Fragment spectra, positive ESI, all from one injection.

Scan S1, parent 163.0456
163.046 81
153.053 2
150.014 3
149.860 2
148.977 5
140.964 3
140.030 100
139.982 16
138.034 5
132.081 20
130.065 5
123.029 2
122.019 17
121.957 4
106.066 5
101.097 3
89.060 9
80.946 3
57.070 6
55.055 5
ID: No annotation. Retention 452 s.

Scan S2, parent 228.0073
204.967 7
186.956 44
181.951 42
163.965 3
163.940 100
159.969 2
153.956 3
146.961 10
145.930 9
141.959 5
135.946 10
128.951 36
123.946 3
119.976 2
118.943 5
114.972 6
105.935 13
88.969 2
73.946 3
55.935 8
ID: Reads as inorganic or metal-containing ion. Confidence 0.80. Retention 454 s.

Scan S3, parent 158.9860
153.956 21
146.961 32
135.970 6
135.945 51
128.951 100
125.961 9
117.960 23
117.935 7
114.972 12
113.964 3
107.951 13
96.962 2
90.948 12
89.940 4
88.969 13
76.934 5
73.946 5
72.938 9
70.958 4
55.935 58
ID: Reads as inorganic or metal-containing ion. Confidence 0.80. Retention 456 s.

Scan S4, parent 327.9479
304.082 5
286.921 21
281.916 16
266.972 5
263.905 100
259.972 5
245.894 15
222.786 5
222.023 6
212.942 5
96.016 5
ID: Reads as inorganic or metal-containing ion. Confidence 0.80. Retention 457 s.

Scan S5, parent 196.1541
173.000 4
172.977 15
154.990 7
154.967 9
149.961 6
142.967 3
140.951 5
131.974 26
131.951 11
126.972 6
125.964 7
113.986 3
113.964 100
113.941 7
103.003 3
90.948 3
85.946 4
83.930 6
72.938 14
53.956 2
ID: Reads as inorganic or metal-containing ion. Confidence 0.80. Retention 458 s.

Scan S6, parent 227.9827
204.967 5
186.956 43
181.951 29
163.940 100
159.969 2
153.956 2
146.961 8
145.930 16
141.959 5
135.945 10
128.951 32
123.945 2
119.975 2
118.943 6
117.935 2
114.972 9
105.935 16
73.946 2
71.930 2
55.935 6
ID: Reads as inorganic or metal-containing ion. Confidence 0.80. Retention 463 s.

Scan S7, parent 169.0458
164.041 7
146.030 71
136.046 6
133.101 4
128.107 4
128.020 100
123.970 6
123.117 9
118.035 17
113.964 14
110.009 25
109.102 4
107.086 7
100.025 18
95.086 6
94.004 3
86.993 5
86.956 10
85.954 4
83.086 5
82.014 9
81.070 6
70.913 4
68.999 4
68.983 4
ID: Reads as magnesium adduct ion (MgC5H9N2O3+). A better scan would help confirm this. Confidence 0.91. Retention 466 s.

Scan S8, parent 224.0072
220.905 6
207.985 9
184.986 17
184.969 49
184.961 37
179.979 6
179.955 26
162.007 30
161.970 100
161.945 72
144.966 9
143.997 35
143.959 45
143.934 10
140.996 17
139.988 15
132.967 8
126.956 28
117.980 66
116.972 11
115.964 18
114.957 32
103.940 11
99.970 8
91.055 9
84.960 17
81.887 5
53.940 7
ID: Reads as inorganic or metal-containing ion. Confidence 0.80. Retention 476 s.

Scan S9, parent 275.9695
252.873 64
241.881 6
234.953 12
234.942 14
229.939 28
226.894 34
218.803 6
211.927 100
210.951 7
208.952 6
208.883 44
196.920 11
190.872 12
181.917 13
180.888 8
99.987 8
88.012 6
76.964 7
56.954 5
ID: Reads as inorganic or metal-containing ion. Confidence 0.80. Retention 478 s.

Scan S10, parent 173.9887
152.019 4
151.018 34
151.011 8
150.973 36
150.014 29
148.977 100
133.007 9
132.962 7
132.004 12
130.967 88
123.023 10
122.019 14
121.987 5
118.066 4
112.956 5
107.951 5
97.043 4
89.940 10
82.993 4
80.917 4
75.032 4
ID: Reads as inorganic or metal-containing ion. Confidence 0.80. Retention 487 s.

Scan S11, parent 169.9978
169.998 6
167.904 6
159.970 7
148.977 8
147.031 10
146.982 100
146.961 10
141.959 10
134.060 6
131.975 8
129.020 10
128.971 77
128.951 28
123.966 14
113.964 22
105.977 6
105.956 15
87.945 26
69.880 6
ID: Reads as inorganic or metal-containing ion. Confidence 0.80. Retention 487 s.

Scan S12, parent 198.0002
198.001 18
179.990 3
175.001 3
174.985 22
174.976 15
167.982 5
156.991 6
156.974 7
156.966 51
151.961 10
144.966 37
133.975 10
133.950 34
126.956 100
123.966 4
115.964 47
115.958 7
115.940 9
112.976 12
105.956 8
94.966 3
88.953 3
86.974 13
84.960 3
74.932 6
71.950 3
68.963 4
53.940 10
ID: Reads as inorganic or metal-containing ion. Confidence 0.80. Retention 489 s.

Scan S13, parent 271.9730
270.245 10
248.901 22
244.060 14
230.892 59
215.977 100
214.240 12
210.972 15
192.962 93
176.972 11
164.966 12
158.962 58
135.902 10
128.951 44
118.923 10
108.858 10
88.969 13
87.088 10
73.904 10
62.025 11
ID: Reads as inorganic or metal-containing ion. Confidence 0.65. Retention 495 s.

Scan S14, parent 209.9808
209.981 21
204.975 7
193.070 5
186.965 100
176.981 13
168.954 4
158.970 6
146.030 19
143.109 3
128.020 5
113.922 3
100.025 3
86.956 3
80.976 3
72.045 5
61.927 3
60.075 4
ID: Reads as inorganic or metal-containing ion. Confidence 0.80. Retention 500 s.

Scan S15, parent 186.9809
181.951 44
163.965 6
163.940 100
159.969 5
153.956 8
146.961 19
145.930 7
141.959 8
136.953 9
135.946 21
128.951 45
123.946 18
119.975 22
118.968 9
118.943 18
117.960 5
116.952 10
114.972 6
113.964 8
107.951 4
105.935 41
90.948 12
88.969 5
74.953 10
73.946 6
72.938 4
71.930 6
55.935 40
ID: Reads as inorganic or metal-containing ion. Confidence 0.80. Retention 503 s.

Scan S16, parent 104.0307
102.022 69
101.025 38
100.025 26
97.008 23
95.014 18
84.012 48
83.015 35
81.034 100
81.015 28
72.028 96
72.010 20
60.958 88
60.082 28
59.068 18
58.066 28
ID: Unassigned. Retention 504 s.

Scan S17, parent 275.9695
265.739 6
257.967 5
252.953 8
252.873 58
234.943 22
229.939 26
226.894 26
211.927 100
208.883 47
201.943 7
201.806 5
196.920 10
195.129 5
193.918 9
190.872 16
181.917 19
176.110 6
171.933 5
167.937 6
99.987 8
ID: Reads as inorganic or metal-containing ion. Confidence 0.80. Retention 507 s.

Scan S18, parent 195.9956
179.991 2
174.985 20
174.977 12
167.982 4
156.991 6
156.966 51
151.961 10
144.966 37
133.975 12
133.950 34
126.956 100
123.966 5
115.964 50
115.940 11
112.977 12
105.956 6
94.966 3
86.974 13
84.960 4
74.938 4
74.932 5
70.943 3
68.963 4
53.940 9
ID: Reads as inorganic or metal-containing ion. Confidence 0.80. Retention 511 s.

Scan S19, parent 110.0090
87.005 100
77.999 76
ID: Reads as magnesium adduct ion (MgC3H4NO2+). Confidence 0.76. Retention 515 s.

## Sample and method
Acquired on: Q Exactive
Sample: method: C18 reversed phase UPLC, positive mode, Q Exactive; run type: blank
Study: Massive Cotton pos gutcontent faeces
